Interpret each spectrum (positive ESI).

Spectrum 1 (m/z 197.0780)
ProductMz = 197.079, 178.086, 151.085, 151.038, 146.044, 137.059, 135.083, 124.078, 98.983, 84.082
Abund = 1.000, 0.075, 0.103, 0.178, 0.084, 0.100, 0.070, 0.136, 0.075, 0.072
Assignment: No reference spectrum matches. Formula: undetermined. Retention time: 31 s.

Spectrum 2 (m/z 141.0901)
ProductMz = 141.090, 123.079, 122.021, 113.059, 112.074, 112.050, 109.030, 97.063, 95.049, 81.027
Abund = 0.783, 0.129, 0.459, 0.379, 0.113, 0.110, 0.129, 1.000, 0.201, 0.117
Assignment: The ion is C8H13O2+. A better scan would help confirm this. Retention time: 31 s.

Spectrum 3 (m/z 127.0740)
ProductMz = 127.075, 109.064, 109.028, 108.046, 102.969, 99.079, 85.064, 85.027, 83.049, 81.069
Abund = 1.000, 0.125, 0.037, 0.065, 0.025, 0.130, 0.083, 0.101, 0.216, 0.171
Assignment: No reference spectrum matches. Formula: undetermined. Losses from the precursor: H2O to 109.064, CO to 99.079, C3H6 to 85.027, CH2O2 to 81.069. Small ions: 85.064 C5H9O+, 83.049 C5H7O+. Retention time: 35 s.

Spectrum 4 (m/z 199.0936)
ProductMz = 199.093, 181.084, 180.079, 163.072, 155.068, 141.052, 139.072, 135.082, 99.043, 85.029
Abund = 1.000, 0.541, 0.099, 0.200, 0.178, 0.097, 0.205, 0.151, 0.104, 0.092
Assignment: Best ion formula, uncertain: C8H16NaO4+. A better scan would help confirm this. Retention time: 37 s.

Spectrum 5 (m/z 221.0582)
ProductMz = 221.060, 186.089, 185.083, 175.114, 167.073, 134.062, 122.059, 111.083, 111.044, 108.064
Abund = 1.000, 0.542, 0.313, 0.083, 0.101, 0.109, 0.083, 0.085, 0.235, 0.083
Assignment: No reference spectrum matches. Formula: undetermined. Small ions: 111.044 C6H7O2+. Retention time: 41 s.

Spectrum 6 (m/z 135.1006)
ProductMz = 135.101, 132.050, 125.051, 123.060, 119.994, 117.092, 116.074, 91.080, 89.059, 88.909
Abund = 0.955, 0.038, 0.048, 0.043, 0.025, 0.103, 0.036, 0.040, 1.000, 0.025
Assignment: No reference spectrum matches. Formula: undetermined. Losses from the precursor: C2H6O to 89.059. Small ions: 89.059 C4H9O2+. Commonly read as 89.059 (polyethylene glycol unit), though other structures fit. Retention time: 44 s.

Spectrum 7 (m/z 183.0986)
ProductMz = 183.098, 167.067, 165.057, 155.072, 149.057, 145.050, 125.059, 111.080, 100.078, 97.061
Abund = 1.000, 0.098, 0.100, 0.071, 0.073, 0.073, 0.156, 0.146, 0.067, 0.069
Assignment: Likely inorganic or metal-containing ion. A better scan would help confirm this. Retention time: 45 s.

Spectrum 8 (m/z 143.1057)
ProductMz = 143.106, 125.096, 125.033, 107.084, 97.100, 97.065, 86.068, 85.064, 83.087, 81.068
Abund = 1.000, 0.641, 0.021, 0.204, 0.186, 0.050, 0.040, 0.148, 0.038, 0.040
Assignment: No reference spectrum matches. Formula: undetermined. Losses from the precursor: H2O to 125.096, 2 H2O to 107.084, CH2O2 to 97.100. Small ions: 125.096 C8H13O+, 97.100 C7H13+. Retention time: 47 s.

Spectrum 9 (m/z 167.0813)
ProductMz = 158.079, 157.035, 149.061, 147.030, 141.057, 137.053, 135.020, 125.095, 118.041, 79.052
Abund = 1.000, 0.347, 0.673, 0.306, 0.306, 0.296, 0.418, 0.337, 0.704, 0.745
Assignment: Best ion formula, uncertain: C8H11N2O2+. Retention time: 47 s.

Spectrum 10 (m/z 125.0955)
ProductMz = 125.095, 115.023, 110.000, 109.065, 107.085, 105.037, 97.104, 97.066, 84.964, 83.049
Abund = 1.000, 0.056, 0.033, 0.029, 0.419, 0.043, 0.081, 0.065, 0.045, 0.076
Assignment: Likely formula C8H12O ([M+H]+, ion C8H13O+). A better scan would help confirm this. Retention time: 48 s.
Fragment ions: 83.049: C5H7O+ | 107.085: C8H11+ | 109.065: C7H9O+ | 125.095: precursor
Structure candidates for C8H12O [M+H]+, most likely first: 17% 3,6-dimethylcyclohex-3-en-1-one, CC1=CCC(C)C(=O)C1 | 16% 6-Methyl-3,5-heptadien-2-one, CC(=O)C=CC=C(C)C | 5% 4,6-dimethylcyclohex-3-en-1-one, CC1=CCC(=O)C(C)C1 | 3% 3,5,5-trimethyl-2-cyclopenten-1-one, CC1=CC(=O)C(C)(C)C1 | 59% something else

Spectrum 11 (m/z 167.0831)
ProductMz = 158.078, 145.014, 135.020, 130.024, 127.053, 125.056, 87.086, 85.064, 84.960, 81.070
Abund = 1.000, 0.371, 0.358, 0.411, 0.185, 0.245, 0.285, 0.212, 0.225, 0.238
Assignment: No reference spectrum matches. Formula: undetermined. Small ions: 127.053 C10H7+, 81.070 C6H9+. Retention time: 49 s.

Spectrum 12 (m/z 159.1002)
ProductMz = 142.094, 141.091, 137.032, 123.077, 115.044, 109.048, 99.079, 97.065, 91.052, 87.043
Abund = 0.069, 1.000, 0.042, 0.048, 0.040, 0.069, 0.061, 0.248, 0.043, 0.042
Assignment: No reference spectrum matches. Formula: undetermined. Small ions: 141.091 C8H13O2+, 97.065 C6H9O+. Retention time: 52 s.

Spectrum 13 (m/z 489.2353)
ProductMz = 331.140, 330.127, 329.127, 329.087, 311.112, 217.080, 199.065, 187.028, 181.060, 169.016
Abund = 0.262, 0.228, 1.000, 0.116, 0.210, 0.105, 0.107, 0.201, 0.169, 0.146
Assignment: Best ion formula, uncertain: C27H34N2NaO5+. Retention time: 53 s.

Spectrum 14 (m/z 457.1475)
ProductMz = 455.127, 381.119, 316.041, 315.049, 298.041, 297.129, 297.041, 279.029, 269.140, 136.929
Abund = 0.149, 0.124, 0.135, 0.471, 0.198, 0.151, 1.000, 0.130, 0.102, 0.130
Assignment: Best ion formula, uncertain: C23H20F3N4O3+. Retention time: 54 s.
Fragment ions: 315.049: C17H8F3NO2+• | 381.119: C22H16F3N2O+

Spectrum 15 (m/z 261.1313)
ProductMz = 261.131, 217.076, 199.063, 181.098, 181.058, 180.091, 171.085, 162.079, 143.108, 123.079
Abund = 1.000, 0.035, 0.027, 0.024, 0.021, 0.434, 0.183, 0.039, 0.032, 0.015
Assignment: The ion is C10H22NaO6+. Another ion of the same compound would help confirm this. Retention time: 54 s.

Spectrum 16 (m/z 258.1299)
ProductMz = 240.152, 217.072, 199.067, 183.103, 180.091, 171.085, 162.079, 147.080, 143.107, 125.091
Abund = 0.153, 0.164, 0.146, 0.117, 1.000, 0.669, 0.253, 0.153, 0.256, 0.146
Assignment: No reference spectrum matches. Formula: undetermined. Retention time: 55 s.

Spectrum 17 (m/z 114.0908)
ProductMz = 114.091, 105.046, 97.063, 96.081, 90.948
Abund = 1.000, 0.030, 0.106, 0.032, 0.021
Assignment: The ion is C6H12NO+. A better scan would help confirm this. Retention time: 56 s.

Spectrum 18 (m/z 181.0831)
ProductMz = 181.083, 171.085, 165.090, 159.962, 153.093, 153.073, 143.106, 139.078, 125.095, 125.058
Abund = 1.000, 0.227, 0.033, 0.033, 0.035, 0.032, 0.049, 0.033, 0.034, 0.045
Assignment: Best ion formula, uncertain: C8H14NaO3+. A better scan would help confirm this. Retention time: 57 s.

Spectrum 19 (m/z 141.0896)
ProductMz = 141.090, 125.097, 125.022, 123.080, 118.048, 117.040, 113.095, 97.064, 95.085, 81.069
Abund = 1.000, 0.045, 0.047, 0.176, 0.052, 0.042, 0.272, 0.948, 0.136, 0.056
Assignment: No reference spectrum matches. Formula: undetermined. Losses from the precursor: CO to 113.095. Small ions: 123.080 C8H11O+, 97.064 C6H9O+, 95.085 C7H11+, 81.069 C6H9+. Retention time: 60 s.

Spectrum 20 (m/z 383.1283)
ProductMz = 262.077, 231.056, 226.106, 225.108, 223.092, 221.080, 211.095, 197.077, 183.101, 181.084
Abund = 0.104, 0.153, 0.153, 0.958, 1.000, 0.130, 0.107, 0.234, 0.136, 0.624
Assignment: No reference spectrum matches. Formula: undetermined. Retention time: 65 s.

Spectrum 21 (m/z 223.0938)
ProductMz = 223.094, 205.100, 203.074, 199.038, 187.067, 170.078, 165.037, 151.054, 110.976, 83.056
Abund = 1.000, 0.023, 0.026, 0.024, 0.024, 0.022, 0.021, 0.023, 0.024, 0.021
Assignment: Best ion formula, uncertain: C10H16NaO4+. A better scan would help confirm this. Retention time: 69 s.

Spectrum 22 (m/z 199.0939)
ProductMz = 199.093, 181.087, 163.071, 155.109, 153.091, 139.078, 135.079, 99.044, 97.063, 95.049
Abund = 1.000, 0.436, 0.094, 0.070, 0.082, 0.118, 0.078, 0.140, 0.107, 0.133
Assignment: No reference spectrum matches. Formula: undetermined. Losses from the precursor: 2 H2O to 163.071. Retention time: 72 s.

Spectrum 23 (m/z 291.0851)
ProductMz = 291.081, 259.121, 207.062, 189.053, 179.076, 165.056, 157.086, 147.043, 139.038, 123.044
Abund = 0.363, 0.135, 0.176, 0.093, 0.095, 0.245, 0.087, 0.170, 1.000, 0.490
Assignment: Best ion formula, uncertain: C15H15O6+. Retention time: 72 s.
Fragment ions: 123.044: C7H7O2+ | 139.038: C7H7O3+ | 147.043: C9H7O2+ | 189.053: C11H9O3+
Structure candidates for C15H14O6 [M+H]+, most likely first: 26% epicatechin, Oc1cc(O)c2c(c1)OC(c1ccc(O)c(O)c1)C(O)C2 | 4% 2-(2,3-dihydroxyphenyl)-3,4-dihydro-2H-chromene-3,5,7-triol, Oc1cc(O)c2c(c1)OC(c1cccc(O)c1O)C(O)C2 | 70% something else

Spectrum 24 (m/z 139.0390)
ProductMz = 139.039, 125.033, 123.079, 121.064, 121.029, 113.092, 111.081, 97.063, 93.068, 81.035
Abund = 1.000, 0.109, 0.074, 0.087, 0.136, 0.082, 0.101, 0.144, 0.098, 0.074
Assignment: The ion is C7H7O3+. A better scan would help confirm this. Retention time: 75 s.

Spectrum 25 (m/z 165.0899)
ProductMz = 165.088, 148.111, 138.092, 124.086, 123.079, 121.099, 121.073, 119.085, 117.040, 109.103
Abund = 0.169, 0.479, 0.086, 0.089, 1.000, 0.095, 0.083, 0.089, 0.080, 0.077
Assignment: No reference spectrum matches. Formula: undetermined. Losses from the precursor: C2H2O to 123.079. Small ions: 124.086 C6H10N3+, 119.085 C9H11+. Retention time: 75 s.

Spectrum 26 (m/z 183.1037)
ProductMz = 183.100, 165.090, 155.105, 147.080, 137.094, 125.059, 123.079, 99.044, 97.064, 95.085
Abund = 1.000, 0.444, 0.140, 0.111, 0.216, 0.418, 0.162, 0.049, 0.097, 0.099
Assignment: Likely formula C10H14O3 ([M+H]+, ion C10H15O3+). Retention time: 78 s.
Fragment ions: 95.085: C7H11+ | 97.064: C6H9O+ | 99.044: C5H7O2+ | 125.059: C7H9O2+ | 147.080: C10H11O+ | 155.105: C9H15O2+ | 165.090: C10H13O2+ | 183.100: precursor

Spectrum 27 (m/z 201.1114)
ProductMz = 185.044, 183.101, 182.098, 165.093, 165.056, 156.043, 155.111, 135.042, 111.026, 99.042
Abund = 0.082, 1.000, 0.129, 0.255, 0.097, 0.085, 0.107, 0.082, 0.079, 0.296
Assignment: Best ion formula, uncertain: C10H17O4+. Retention time: 85 s.
Fragment ions: 183.101: C10H15O3+

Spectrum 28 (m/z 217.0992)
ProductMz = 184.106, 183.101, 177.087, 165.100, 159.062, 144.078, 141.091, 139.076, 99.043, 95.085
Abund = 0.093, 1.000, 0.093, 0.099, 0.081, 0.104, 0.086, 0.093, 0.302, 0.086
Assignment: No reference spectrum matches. Formula: undetermined. Small ions: 95.085 C7H11+. Retention time: 87 s.

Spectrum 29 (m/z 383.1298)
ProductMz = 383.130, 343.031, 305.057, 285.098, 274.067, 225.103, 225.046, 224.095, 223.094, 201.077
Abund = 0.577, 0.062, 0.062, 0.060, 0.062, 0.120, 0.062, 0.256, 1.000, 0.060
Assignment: Best ion formula, uncertain: C16H24NaO9+. A better scan would help confirm this. Retention time: 87 s.
Fragment ions: 223.094: C10H16NaO4+ | 383.130: precursor
Structure candidates for C16H24O9 [M+Na]+, most likely first: 10% Deoxyloganic acid (Not validated), CC1CCC2C(C(=O)O)=COC(OC3OC(CO)C(O)C(O)C3O)C12 | 90% something else

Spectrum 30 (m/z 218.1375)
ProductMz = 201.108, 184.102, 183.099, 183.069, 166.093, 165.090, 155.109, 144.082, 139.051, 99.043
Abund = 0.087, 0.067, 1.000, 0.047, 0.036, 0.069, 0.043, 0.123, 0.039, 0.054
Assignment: Best ion formula, uncertain: C10H20NO4+. A better scan would help confirm this. Retention time: 89 s.

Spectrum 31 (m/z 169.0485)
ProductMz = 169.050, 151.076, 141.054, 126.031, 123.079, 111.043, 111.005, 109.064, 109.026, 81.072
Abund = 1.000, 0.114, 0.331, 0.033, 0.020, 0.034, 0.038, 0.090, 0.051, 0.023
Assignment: [M+H]+ of C8H8O4; best candidate, uncertain: 2,6-Dimethoxyquinone, COC1=CC(=O)C=C(OC)C1=O. Likely class: Organooxygen compounds. A better scan would help confirm this. Retention time: 92 s.
Fragment ions: 111.043: C6H7O2+ | 141.054: C7H9O3+ | 169.050: precursor
Structure candidates for C8H8O4 [M+H]+, most likely first: 67% 2,6-Dimethoxyquinone, COC1=CC(=O)C=C(OC)C1=O | 7% 2,5-Dimethoxy-1,4-benzoquinone, COC1=CC(=O)C(OC)=CC1=O | 3% 3,5-dimethoxycyclohexa-3,5-diene-1,2-dione, COC1=CC(=O)C(=O)C(OC)=C1 | 3% 4,5-dimethoxycyclohexa-3,5-diene-1,2-dione, COC1=CC(=O)C(=O)C=C1OC | 20% something else

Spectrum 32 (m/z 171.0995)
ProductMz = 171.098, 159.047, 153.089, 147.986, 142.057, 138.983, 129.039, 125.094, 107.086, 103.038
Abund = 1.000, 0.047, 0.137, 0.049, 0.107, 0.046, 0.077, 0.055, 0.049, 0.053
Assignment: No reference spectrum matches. Formula: undetermined. Losses from the precursor: H2O to 153.089, CH2O2 to 125.094. Small ions: 103.038 C4H7O3+. Retention time: 96 s.

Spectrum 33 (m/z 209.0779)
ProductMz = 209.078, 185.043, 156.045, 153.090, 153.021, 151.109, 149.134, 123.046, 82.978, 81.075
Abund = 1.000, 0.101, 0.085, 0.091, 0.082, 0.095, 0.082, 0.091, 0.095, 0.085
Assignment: Best ion formula, uncertain: C9H14NaO4+. A better scan would help confirm this. Retention time: 97 s.

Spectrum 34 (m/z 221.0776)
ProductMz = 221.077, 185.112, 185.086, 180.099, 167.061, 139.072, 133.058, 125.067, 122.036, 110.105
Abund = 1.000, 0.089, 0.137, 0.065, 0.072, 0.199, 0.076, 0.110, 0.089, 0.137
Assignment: Best ion formula, uncertain: C10H14NaO4+. A better scan would help confirm this. Retention time: 99 s.
